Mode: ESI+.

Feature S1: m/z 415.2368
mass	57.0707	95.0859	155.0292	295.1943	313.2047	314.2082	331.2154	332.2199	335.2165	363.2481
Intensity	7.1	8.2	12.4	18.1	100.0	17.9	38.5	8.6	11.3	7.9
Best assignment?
By mass alone: 95.0859 C7H11+. Eluted at 39.1 min.

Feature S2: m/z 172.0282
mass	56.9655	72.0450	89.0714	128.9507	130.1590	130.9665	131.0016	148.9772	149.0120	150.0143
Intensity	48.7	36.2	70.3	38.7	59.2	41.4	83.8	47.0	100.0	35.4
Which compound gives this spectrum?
Unknown. Eluted at 39.2 min.

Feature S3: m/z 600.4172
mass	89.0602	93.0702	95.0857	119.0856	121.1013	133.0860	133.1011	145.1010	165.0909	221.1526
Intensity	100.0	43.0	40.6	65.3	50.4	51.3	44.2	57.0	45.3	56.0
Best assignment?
By mass alone: 145.1010 C11H13+, 133.1011 C10H13+, 133.0860 C6H13O3+, 121.1013 C9H13+, 119.0856 C9H11+, 95.0857 C7H11+, 93.0702 C7H9+, 89.0602 C4H9O2+. Possible markers: 133.0860 (polyethylene glycol unit), 89.0602 (polyethylene glycol unit). Eluted at 39.2 min.

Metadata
Organism: Nelumbo nucifera
MS platform: Q Exactive
Study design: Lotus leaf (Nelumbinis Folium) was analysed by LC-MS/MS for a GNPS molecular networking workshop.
Method: Q Exactive
Material: leaf
Title: Workshop molecular network
Tags: Lotus leaf (Nelumbinis Folium), GNPS
